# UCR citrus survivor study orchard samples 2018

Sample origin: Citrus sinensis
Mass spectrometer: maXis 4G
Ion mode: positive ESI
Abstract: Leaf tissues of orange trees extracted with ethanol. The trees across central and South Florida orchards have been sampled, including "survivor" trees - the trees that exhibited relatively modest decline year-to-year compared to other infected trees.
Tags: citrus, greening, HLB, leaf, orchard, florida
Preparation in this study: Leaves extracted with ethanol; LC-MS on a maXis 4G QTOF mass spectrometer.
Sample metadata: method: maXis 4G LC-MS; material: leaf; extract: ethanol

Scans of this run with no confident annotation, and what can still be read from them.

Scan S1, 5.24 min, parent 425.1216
strong (>30%): 395.074 [C19H16NaO8+] 425.122 [precursor]
medium (5-30%): 396.078 410.099 [C20H19NaO8+•]
weak (<5%): 309.101 397.078 411.099
Annotation: Likely Nobiletin, COc1ccc(-c2cc(=O)c3c(OC)c(OC)c(OC)c(OC)c3o2)cc1OC (C21H22O8, [M+Na]+). (p = 0.72).
Possible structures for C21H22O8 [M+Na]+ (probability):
- 0.72 Nobiletin, COc1ccc(-c2cc(=O)c3c(OC)c(OC)c(OC)c(OC)c3o2)cc1OC
- 0.28 not listed

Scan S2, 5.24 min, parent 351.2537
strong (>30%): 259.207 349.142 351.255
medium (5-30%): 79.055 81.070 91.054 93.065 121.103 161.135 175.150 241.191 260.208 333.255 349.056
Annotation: Best ion formula, uncertain: C21H35O4+.

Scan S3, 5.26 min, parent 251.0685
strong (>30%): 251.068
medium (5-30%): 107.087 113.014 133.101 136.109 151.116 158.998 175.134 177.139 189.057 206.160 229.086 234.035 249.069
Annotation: Composition C14H12NaO3+; not identified further. Another ion of the same compound would help confirm this.

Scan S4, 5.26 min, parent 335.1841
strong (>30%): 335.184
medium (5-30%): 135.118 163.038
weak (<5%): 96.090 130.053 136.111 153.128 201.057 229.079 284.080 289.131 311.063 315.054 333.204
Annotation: Best ion formula, uncertain: C17H28NaO5+. A better scan would help confirm this.

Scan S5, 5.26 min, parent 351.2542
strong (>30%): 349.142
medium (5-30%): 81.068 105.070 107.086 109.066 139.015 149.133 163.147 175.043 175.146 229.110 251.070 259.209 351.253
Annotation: Composition C21H35O4+; not identified further. A better scan would help confirm this. Much of the strong signal is not assigned to this ion.

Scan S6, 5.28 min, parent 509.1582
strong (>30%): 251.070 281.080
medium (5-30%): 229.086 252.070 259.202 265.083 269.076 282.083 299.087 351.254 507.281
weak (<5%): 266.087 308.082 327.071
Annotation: Reads as metal adduct ion. (p = 0.57)

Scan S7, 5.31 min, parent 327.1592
strong (>30%): 327.160 [precursor]
medium (5-30%): 211.077 213.051 227.071 [C14H11O3+] 229.052 239.070 [C15H11O3+] 241.050 [C14H9O4+] 255.065 [C15H11O4+] 259.094 271.097 [C16H15O4+] 272.098 285.111 [C17H17O4+] 297.115
weak (<5%): 298.112
Annotation: Composition C20H23O4+; not identified further. A better scan would help confirm this. (p = 0.96)

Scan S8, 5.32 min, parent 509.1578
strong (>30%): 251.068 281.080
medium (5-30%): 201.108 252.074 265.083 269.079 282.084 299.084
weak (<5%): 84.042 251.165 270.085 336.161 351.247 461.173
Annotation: Reads as metal adduct ion. (p = 0.57)

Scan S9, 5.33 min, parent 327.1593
strong (>30%): 327.161 [precursor]
medium (5-30%): 239.071 [C15H11O3+] 241.051 253.086 [C16H13O3+] 255.064 [C15H11O4+] 259.096 [C15H15O4+] 271.096 [C16H15O4+] 285.110 [C17H17O4+] 297.115
weak (<5%): 211.074 213.056 227.067 240.075 325.124
Annotation: Composition C20H23O4+; not identified further. A better scan would help confirm this. (p = 0.96)

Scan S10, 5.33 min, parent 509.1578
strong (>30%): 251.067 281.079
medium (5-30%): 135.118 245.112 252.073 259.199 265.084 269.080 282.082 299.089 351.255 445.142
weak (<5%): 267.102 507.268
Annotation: Reads as metal adduct ion. (p = 0.57)

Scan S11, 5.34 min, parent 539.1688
strong (>30%): 281.078 [C15H14NaO4+]
medium (5-30%): 104.993 184.078 280.136 282.081 283.101 299.091 [C17H15O5+] 309.087 [C20H14NaO2+] 331.047 358.177 424.128 513.125 518.322 537.285
Annotation: Best ion formula, uncertain: C30H28NaO8+. (p = 0.82)

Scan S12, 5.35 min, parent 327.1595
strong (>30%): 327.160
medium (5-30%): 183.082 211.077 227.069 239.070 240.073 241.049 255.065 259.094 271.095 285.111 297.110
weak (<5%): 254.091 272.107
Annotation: Composition C20H23O4+; not identified further. A better scan would help confirm this.

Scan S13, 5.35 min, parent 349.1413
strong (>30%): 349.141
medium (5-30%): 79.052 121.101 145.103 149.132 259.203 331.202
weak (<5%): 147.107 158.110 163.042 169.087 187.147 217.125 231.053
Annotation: Best ion formula, uncertain: C20H22NaO4+.

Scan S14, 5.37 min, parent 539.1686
strong (>30%): 281.078 [C15H14NaO4+] 282.083
medium (5-30%): 104.106 184.072 [C9H12O4+•] 229.083 [C12H14NaO3+] 245.067 [C10H13O7+] 278.214 281.165 299.087 349.058 395.167 493.081 518.328 537.253
Annotation: Best ion formula, uncertain: C30H28NaO8+. (p = 0.88)

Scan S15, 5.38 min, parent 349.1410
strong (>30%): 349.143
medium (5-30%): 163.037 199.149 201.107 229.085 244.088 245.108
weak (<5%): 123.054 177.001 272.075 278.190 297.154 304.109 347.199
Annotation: Best ion formula, uncertain: C20H22NaO4+. A better scan would help confirm this.
